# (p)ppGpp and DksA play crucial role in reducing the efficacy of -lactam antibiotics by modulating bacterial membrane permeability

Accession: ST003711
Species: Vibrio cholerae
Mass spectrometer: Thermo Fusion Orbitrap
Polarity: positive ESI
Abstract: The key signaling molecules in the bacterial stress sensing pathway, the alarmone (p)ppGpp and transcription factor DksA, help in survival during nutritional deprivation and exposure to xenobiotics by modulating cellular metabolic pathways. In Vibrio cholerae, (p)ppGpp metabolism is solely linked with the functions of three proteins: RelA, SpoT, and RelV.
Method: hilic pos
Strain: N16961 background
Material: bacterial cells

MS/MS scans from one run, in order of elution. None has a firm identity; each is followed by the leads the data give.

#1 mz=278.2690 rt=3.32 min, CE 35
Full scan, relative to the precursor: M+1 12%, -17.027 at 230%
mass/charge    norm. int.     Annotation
57.070         36             C4H9+
59.050         100            C3H7O+
71.086         34             C5H11+
85.102         24             C6H13+
94.907         4
103.076        74             C5H11O2+
115.068        4
121.086        15             C5H13O3+
149.024        7
201.047        7
203.779        4
208.246        4
219.057        7
227.085        4
257.911        4
[M+NH4]+ of C15H32O3; a weak lead is 1-[2-(2-methoxyethoxy)ethoxy]decane, CCCCCCCCCCOCCOCCOC or something close to it. Class: Organooxygen compounds. Confidence 0.52.
Chance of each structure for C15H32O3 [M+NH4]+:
1-[2-(2-methoxyethoxy)ethoxy]decane, CCCCCCCCCCOCCOCCOC (0.52)
2-(1-decoxypropan-2-yloxy)ethanol, CCCCCCCCCCOCC(C)OCCO (0.04)
something else (0.44)

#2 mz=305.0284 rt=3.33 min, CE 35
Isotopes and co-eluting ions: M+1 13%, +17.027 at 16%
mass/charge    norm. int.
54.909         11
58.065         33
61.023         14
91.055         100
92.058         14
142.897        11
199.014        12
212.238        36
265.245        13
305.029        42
Ion formula C10H10KN4O5+; adduct and structure open. This ion alone may not settle the call.

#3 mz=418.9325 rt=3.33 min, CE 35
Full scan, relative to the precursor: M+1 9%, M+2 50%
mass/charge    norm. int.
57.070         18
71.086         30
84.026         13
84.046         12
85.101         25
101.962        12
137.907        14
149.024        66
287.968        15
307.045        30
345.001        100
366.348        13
Not annotated.

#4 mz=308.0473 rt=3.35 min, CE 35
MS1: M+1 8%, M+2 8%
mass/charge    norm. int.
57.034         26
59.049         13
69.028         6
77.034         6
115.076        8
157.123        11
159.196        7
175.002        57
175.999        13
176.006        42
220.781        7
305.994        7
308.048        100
Losses from the precursor: C5H8O4 to 176.006.

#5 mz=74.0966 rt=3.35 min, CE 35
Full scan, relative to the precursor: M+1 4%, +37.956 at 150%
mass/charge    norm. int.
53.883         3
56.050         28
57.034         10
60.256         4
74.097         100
Ion formula C4H12N+; adduct and structure open.

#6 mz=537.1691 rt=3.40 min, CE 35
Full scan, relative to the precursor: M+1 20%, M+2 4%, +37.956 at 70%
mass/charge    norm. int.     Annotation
137.046        100            C5H5N4O+
269.089        4              C10H13N4O5+
Ion formula C20H25N8O10+; adduct and structure open. Confidence 0.99.
Chance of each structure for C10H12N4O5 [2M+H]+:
Inosine, O=c1nc[nH]c2c1ncn2C1OC(CO)C(O)C1O (0.30)
something else (0.70)

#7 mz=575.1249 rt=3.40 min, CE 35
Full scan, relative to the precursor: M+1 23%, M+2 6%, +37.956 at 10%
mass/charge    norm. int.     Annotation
175.002        10             C5H4KN4O+
307.045        100
Ion formula C20H24KN8O10+; adduct and structure open. This ion alone may not settle the call. Confidence 0.95.

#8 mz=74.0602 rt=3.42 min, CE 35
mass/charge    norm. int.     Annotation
56.050         71             C3H6N+ loss of H2O
57.034         47             C3H5O+ loss of NH3
62.976         23
63.976         19
64.056         26
74.060         100            C3H8NO+ (precursor)
Ion C3H8NO+, likely [M+H]+ of C3H7NO; structure open. Confidence 0.81. The spectrum may be mixed.
Chance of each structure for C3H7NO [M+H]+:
Propanamide, CCC(N)=O (0.35)
N-Methylacetamide, CNC(C)=O (0.10)
3-aminoprop-2-en-1-ol, NC=CCO (0.07)
something else (0.48)

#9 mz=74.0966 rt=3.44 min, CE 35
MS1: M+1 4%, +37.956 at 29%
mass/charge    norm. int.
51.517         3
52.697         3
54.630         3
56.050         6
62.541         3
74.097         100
Ion formula C4H12N+; adduct and structure open. A better scan would help confirm this.

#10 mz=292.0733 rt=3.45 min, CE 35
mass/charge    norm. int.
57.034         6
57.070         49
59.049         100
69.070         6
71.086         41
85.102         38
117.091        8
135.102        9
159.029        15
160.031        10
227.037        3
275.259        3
Tentative composition C10H12N4NaO5+. What was isolated is the M+1 isotope of that ion. Confidence 0.90. The spectrum may be mixed.

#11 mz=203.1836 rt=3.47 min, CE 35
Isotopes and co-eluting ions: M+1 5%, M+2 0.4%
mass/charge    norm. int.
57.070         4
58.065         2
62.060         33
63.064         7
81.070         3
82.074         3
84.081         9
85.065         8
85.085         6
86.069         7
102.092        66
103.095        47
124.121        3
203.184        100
Ion formula C11H24NO2+; adduct and structure open. Class: Piperidines. What was isolated is the M+1 isotope of that ion. Confidence 0.98.

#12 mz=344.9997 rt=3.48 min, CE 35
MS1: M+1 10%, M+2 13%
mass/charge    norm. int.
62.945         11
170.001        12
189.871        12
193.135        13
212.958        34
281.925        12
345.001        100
Reads as inorganic or metal-containing ion. Confidence 0.65.

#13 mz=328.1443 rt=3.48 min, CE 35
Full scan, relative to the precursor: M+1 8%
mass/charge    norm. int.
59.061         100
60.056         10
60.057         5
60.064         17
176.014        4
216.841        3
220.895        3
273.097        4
Candidate ion formulas, none certain: C21H18N3O+, score 0.88. Top candidate: [M+H]+ of C21H17N3O.

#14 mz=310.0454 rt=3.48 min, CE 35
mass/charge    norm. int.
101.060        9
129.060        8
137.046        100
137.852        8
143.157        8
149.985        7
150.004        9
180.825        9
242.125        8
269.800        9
Not annotated.

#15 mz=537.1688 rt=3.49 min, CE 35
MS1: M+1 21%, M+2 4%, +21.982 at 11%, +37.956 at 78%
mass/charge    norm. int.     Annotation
137.046        100            C5H5N4O+
269.089        4
Ion formula C20H25N8O10+; adduct and structure open. Class: Purine nucleosides. Confidence 0.99.
Chance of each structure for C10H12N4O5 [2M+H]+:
Inosine, O=c1nc[nH]c2c1ncn2C1OC(CO)C(O)C1O (0.30)
something else (0.70)

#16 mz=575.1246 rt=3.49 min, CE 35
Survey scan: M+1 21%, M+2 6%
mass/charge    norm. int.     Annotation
175.002        9              C5H4KN4O+
307.045        100
Ion formula C20H24KN8O10+; adduct and structure open. This ion alone may not settle the call. Confidence 0.91.

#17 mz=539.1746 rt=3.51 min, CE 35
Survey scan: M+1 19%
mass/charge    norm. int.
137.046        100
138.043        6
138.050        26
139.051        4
Tentative composition C20H25N8O10+. What was isolated is the M+2 isotope of that ion. Confidence 0.89.

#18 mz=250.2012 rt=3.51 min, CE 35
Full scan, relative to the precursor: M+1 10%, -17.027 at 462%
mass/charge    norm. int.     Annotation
57.034         100            C3H5O+
59.050         36             C3H7O+
62.027         6
81.070         10             C6H9+
149.963        6
149.976        6
150.008        6
157.123        12             C9H17O2+ loss of C3H11NO2
247.925        6
Ion C12H28NO4+, likely [M+NH4]+ of C12H24O4; structure open. Confidence 0.80.
Chance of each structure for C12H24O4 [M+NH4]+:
C=CCOCC(C)OCC(C)OCC(C)O (0.25)
2-[2-(2-prop-2-enoxypropoxy)propoxy]propan-1-ol, C=CCOC(C)COC(C)COC(C)CO (0.10)
something else (0.65)

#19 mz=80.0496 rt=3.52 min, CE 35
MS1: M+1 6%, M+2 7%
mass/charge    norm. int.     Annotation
53.039         8              C4H5+ loss of HCN
77.062         1
80.050         100            C5H6N+ (precursor)
Ion formula C5H6N+; adduct and structure open. A better scan would help confirm this. Confidence 0.97.
